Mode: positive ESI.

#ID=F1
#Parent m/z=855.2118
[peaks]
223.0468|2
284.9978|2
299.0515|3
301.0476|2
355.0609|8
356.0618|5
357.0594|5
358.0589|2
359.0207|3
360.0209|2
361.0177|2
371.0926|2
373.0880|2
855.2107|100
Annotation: Ion formula probably C42H40NaO18+. This scan alone may not settle the call. Confidence 0.83. Elutes at 7.6 min.
Peak assignments: 855.2107 = C42H40NaO18+ (precursor); 371.0926 = C23H15O5+; 361.0177 = C14H10NaO10+; 357.0594 = C18H13O8+; 301.0476 = C17H10NaO4+

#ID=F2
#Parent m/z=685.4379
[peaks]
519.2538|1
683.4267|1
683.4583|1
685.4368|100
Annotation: Ion formula probably C42H63NaO4P+. This ion alone may not settle the call. Elutes at 7.6 min.

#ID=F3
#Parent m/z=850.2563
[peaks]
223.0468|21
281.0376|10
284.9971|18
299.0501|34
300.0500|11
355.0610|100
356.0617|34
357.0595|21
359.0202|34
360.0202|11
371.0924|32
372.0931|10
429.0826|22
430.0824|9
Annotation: Ion formula probably C42H44NO18+. This ion alone may not settle the call. Confidence 0.83. Elutes at 7.6 min.
Peak assignments: 430.0824 = C13H20NO15+; 429.0826 = C21H17O10+; 371.0924 = C23H15O5+; 360.0202 = C12H10NO12+; 357.0595 = C18H13O8+; 300.0500 = C15H10NO6+; 284.9971 = C6H7NO12+•; 223.0468 = C10H9NO5+•

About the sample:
MS platform: impact HD
Study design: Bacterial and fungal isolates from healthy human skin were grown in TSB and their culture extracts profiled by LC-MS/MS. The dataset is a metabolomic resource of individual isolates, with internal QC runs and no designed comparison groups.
Run type: pooled QC
Title: Human Skin Microbiome Isolates
Keywords: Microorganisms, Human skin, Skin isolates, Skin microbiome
